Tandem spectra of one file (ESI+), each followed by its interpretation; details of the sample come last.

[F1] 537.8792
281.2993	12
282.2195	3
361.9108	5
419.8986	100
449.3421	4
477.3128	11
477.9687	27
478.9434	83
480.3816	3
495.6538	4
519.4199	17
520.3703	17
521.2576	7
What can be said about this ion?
Likely inorganic or metal-containing ion. (p = 0.80). Retention 25.9 min.

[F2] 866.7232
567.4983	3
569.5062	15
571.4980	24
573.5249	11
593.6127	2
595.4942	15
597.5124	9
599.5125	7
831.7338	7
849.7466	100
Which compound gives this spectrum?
Best ion formula, uncertain: C55H96NO6+. Much of the strong signal is not assigned to this ion. Retention 26.0 min.

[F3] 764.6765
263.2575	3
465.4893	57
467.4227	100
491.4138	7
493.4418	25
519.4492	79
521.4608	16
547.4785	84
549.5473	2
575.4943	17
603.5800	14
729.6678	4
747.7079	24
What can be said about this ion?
Composition C47H90NO6+; not identified further. Class: Glycerolipids. (p = 0.92). Retention 26.1 min.

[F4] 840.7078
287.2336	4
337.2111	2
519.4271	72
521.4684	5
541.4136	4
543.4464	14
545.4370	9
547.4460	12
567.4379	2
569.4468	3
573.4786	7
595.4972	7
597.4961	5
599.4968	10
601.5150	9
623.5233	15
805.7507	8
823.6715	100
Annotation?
Composition C53H94NO6+; not identified further. Retention 26.1 min.

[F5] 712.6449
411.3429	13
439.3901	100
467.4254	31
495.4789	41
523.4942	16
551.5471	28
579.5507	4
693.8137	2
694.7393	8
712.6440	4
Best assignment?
Best ion formula, uncertain: C43H86NO6+. Retention 26.1 min.

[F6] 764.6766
263.2952	2
463.4480	8
465.4642	32	C31H61O2+
467.4531	100
468.2199	3
491.4816	50	C33H63O2+
493.4753	7
495.4849	4
519.5155	27	C35H67O2+
521.4993	8
547.5380	25
549.5547	8
575.5746	33	C39H75O2+
577.5762	12
603.6063	10	C41H79O2+
729.7435	3
747.6516	15	C47H87O6+
Which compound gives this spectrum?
Best ion formula, uncertain: C47H90NO6+. (p = 0.64). Retention 26.2 min.

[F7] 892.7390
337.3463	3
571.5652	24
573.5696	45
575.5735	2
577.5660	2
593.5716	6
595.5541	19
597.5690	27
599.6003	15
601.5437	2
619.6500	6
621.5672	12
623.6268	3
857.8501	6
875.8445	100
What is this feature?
Composition C57H98NO6+; not identified further. This scan alone may not settle the call. Retention 26.2 min.

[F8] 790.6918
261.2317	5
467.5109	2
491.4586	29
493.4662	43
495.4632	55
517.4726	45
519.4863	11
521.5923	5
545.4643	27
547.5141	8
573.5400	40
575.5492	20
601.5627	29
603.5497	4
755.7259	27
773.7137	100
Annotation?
Best ion formula, uncertain: C49H92NO6+. Retention 26.3 min.

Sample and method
Instrument: LTQ Velos ETD
Study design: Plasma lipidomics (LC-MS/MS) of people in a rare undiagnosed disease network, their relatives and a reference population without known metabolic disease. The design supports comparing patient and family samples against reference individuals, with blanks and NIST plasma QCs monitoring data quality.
Run type: pooled QC
Method: LC-MS/MS lipidomics positive mode
Data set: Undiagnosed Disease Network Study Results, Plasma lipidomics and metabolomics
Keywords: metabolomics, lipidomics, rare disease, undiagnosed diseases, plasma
